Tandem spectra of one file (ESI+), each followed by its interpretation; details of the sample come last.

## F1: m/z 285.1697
{"peaks": [[57.0344, 42, "C3H5O+"], [67.0551, 34, "C5H7+"], [79.0550, 33, "C6H7+"], [81.0342, 77, "C5H5O+"], [81.0706, 50, "C6H9+"], [83.0862, 29, "C6H11+"], [85.0291, 72, "C4H5O2+"], [91.0548, 40, "C7H7+"], [93.0705, 24, "C7H9+"], [95.0497, 33, "C6H7O+"], [105.0703, 31, "C8H9+"], [119.0859, 27, "C9H11+"], [147.1169, 56, "C11H15+"], [175.1117, 27, "C12H15O+"], [193.1225, 100, "C12H17O2+ loss of C3H8O3"], [211.1329, 86, "C12H19O3+ loss of C3H6O2"], [254.0943, 29], [285.1688, 86, "C15H25O5+ (precursor)"]]}
What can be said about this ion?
Ion C15H25O5+, likely [M+H]+ of C15H24O5; structure open. Class: Fatty Acyls. CE 27.5.
Candidates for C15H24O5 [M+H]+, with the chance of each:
- O=C(CCCCCCCc1ccco1)OCC(O)CO (in silico): 11%
- CCC=CCC1C(=O)CCC1CC(=O)OCC(O)CO: 10%
- something else: 79%

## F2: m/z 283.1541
{"peaks": [[55.0187, 21, "C3H3O+"], [55.0551, 36, "C4H7+"], [57.0344, 34, "C3H5O+"], [67.0551, 24, "C5H7+"], [79.0550, 37, "C6H7+"], [81.0342, 19, "C5H5O+"], [81.0706, 33, "C6H9+"], [83.0134, 22, "C4H3O2+"], [83.0499, 27, "C5H7O+"], [83.0862, 26, "C6H11+"], [91.0548, 24, "C7H7+"], [93.0705, 48, "C7H9+"], [107.0860, 25, "C8H11+"], [135.1169, 28, "C10H15+"], [145.1014, 30, "C11H13+"], [163.1119, 59, "C11H15O+"], [209.1171, 22, "C12H17O3+ loss of C3H6O2"], [283.1541, 100, "C15H23O5+ (precursor)"]]}
What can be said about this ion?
Ion C15H23O5+, likely [M+H]+ of C15H22O5; structure open. CE 27.5.

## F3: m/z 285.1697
{"peaks": [[57.0344, 51, "C3H5O+"], [67.0551, 43, "C5H7+"], [79.0549, 36, "C6H7+"], [81.0342, 83, "C5H5O+"], [81.0706, 54, "C6H9+"], [83.0862, 28, "C6H11+"], [85.0291, 89, "C4H5O2+"], [91.0549, 46, "C7H7+"], [93.0704, 32, "C7H9+"], [95.0497, 38, "C6H7O+"], [95.0861, 28, "C7H11+"], [105.0704, 36, "C8H9+"], [119.0860, 31, "C9H11+"], [175.1118, 29, "C12H15O+"], [193.1226, 100, "C12H17O2+ loss of C3H8O3"], [211.1330, 82, "C12H19O3+ loss of C3H6O2"], [254.0940, 30], [285.1690, 98, "C15H25O5+ (precursor)"]]}
Annotation?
Ion C15H25O5+, likely [M+H]+ of C15H24O5; structure open. Class: Fatty Acyls. CE 27.5.
Candidates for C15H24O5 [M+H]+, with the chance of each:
- O=C(CCCCCCCc1ccco1)OCC(O)CO (in silico): 11%
- CCC=CCC1C(=O)CCC1CC(=O)OCC(O)CO: 10%
- something else: 79%

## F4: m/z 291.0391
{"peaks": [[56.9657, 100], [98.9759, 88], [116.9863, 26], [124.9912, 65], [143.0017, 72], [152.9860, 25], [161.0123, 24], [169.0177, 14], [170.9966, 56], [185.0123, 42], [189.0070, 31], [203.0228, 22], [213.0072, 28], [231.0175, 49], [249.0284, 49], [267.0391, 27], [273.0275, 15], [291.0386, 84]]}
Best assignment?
Reads as calcium adduct ion (CaC9H15O8+). CE 27.5.

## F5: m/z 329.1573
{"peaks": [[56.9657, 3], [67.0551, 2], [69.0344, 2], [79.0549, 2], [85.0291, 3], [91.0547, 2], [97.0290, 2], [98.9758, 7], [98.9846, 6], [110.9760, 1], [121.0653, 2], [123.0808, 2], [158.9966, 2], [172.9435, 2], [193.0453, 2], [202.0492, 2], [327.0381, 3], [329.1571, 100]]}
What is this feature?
By mass alone: 123.0808 C8H11O+, 121.0653 C8H9O+, 97.0290 C5H5O2+, 91.0547 C7H7+, 85.0291 C4H5O2+, 79.0549 C6H7+. Possible markers: 91.0547 (benzyl or tropylium). No formula scored well. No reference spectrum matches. CE 27.5.

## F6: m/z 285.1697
{"peaks": [[55.0552, 28, "C4H7+"], [57.0344, 48, "C3H5O+"], [67.0551, 35, "C5H7+"], [79.0550, 33, "C6H7+"], [81.0342, 71, "C5H5O+"], [81.0706, 47, "C6H9+"], [83.0862, 33, "C6H11+"], [85.0291, 77, "C4H5O2+"], [91.0549, 47, "C7H7+"], [93.0705, 28, "C7H9+"], [95.0498, 33, "C6H7O+"], [105.0704, 33, "C8H9+"], [119.0859, 25, "C9H11+"], [157.1014, 23, "C12H13+"], [175.1120, 36, "C12H15O+"], [193.1226, 100, "C12H17O2+ loss of C3H8O3"], [211.1330, 74, "C12H19O3+ loss of C3H6O2"], [285.1698, 100, "C15H25O5+ (precursor)"]]}
Identity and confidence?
Ion C15H25O5+, likely [M+H]+ of C15H24O5; structure open. Class: Fatty Acyls. CE 27.5.
Candidates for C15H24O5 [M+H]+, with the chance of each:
- O=C(CCCCCCCc1ccco1)OCC(O)CO (in silico): 11%
- CCC=CCC1C(=O)CCC1CC(=O)OCC(O)CO: 10%
- something else: 79%

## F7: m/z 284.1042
{"peaks": [[153.0699, 2], [181.0648, 9, "C13H9O+"], [182.0730, 1], [183.0801, 2], [197.0598, 9, "C13H9O2+ loss of C2H5N3O"], [198.0677, 11, "C13H10O2+•"], [209.0596, 2], [210.0675, 10, "C12H8N3O+ loss of C3H6O2"], [211.0744, 2], [213.0911, 6, "C14H13O2+ loss of CHN3O"], [223.0751, 2], [225.0543, 2], [226.0625, 21, "C12H8N3O2+ loss of C3H6O"], [227.0702, 2], [240.0783, 5], [241.0859, 71], [269.0808, 53, "C14H11N3O3+•"], [284.1042, 100, "C15H14N3O3+ (precursor)"]]}
What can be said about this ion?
Ion C15H14N3O3+, likely [M+H]+ of C15H13N3O3; structure open. CE 27.5.

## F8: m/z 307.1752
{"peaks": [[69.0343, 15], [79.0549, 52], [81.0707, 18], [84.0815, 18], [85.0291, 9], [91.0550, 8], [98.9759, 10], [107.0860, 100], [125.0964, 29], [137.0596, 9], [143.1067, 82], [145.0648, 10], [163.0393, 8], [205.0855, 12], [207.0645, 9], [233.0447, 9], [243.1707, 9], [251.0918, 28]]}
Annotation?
By mass alone: 143.1067 C8H15O2+, 125.0964 C8H13O+, 107.0860 C8H11+, 91.0550 C7H7+, 85.0291 C4H5O2+, 84.0815 C5H10N+, 79.0549 C6H7+. Possible markers: 84.0815 (lysine or pipecolate immonium). No formula scored well. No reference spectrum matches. CE 27.5.

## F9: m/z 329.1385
{"peaks": [[85.0291, 8, "C4H5O2+"], [85.0655, 4], [98.9847, 100], [115.0548, 5, "C9H7+"], [121.0650, 5, "C8H9O+"], [122.0368, 5], [137.0599, 63, "C8H9O2+"], [145.0648, 5, "C10H9O+"], [147.0442, 9, "C9H7O2+"], [160.0520, 10, "C10H8O2+•"], [174.9924, 9], [175.0756, 30, "C11H11O2+"], [176.9891, 5], [187.0756, 24, "C12H11O2+"], [219.0807, 4, "C16H11O+"], [279.1018, 5, "C18H15O3+ loss of CH6O2"], [283.0964, 6, "C17H15O4+ loss of C2H6O"], [311.1279, 20, "C19H19O4+ loss of H2O"]]}
What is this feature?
Composition C19H21O5+; not identified further. CE 27.5.

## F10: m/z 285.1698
{"peaks": [[57.0344, 44, "C3H5O+"], [67.0551, 38, "C5H7+"], [79.0549, 32, "C6H7+"], [81.0342, 74, "C5H5O+"], [81.0706, 43, "C6H9+"], [83.0862, 32, "C6H11+"], [85.0291, 73, "C4H5O2+"], [91.0548, 40, "C7H7+"], [93.0706, 22, "C7H9+"], [95.0498, 34, "C6H7O+"], [105.0703, 30, "C8H9+"], [111.0808, 20, "C7H11O+"], [119.0858, 25, "C9H11+"], [147.1169, 26, "C11H15+"], [175.1119, 26, "C12H15O+"], [193.1226, 86, "C12H17O2+ loss of C3H8O3"], [211.1329, 67, "C12H19O3+ loss of C3H6O2"], [285.1695, 100, "C15H25O5+ (precursor)"]]}
What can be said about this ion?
Ion C15H25O5+, likely [M+H]+ of C15H24O5; structure open. Class: Fatty Acyls. CE 27.5.
Candidates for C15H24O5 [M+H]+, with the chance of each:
- O=C(CCCCCCCc1ccco1)OCC(O)CO (in silico): 11%
- CCC=CCC1C(=O)CCC1CC(=O)OCC(O)CO: 10%
- something else: 79%

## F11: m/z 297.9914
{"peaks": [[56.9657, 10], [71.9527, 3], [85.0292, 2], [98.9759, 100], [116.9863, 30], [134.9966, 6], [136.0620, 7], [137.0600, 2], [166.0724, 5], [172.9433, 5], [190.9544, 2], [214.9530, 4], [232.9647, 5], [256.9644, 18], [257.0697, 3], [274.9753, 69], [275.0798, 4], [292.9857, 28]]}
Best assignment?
Reads as inorganic or metal-containing ion. CE 27.5.

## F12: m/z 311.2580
{"peaks": [[55.0552, 44, "C4H7+"], [57.0345, 17, "C3H5O+"], [57.0708, 22, "C4H9+"], [67.0551, 7, "C5H7+"], [69.0707, 46, "C5H9+"], [71.0864, 11, "C5H11+"], [79.0550, 7, "C6H7+"], [81.0706, 10, "C6H9+"], [83.0863, 41, "C6H11+"], [93.0705, 7, "C7H9+"], [95.0861, 8, "C7H11+"], [97.1018, 28, "C7H13+"], [111.1173, 8, "C8H15+"], [121.1015, 7, "C9H13+"], [135.0444, 6], [209.1170, 12], [237.1121, 9], [311.2585, 100, "C19H35O3+ (precursor)"]]}
What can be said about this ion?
A weak lead: MG 16:1, C19H36O4, [M+H-H2O]+. CE 27.5.

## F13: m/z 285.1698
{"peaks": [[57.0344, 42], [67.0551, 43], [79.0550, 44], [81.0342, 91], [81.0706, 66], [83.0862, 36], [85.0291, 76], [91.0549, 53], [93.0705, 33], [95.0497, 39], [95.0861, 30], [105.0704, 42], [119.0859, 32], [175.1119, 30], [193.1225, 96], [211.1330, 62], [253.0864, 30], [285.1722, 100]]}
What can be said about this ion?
By mass alone: 119.0859 C9H11+, 105.0704 C8H9+, 95.0861 C7H11+, 95.0497 C6H7O+, 93.0705 C7H9+, 91.0549 C7H7+, 85.0291 C4H5O2+, 83.0862 C6H11+. Possible markers: 91.0549 (benzyl or tropylium). No formula scored well. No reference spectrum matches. CE 27.5.

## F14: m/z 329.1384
{"peaks": [[91.0548, 20, "C7H7+"], [98.9847, 100], [119.0494, 16, "C8H7O+"], [135.0443, 60, "C8H7O2+"], [137.0598, 22, "C8H9O2+"], [149.0599, 66, "C9H9O2+"], [165.0699, 17, "C13H9+"], [167.0858, 25, "C13H11+"], [195.0807, 38, "C14H11O+"], [223.0753, 23, "C15H11O2+"], [225.0912, 26, "C15H13O2+"], [227.1068, 17, "C15H15O2+"], [251.0707, 15, "C16H11O3+ loss of C3H10O2"], [253.0863, 27, "C16H13O3+ loss of C3H8O2"], [255.1015, 17, "C16H15O3+ loss of C3H6O2"], [283.0970, 31, "C17H15O4+ loss of C2H6O"], [285.1123, 87, "C17H17O4+ loss of C2H4O"], [311.1273, 18]]}
Which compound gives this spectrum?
Ion C19H21O5+, likely [M+H]+ of C19H20O5; structure open. CE 27.5.
Candidates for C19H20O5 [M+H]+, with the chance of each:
- COc1cc(CCCO)cc2c1OC(c1ccc3c(c1)OCO3)C2: 44%
- something else: 56%

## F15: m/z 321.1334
{"peaks": [[67.0551, 33, "C5H7+"], [93.0706, 31, "C7H9+"], [95.0861, 48, "C7H11+"], [122.0603, 29], [136.0759, 59], [137.0598, 80, "C8H9O2+"], [147.0442, 26, "C9H7O2+"], [149.0598, 47, "C9H9O2+"], [164.0708, 100], [165.0549, 84, "C9H9O3+"], [182.0814, 79], [213.0910, 54, "C14H13O2+"], [239.1070, 34, "C16H15O2+ loss of CH6O4"], [257.1173, 45, "C16H17O3+ loss of CH2O2 + H2O"], [275.1277, 100, "C16H19O4+ loss of CH2O2"], [285.1126, 25, "C17H17O4+ loss of 2 H2O"], [303.1228, 39, "C17H19O5+ loss of H2O"], [321.1343, 60, "C17H21O6+ (precursor)"]]}
What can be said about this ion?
Composition C17H21O6+; not identified further. CE 27.5.

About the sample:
Species named by the depositors: Forsythia viridissima
Mass spectrometer: Q Exactive
Data set: Reference metabolome of Forsythia viridissima, several tissues, redundant spectra removed
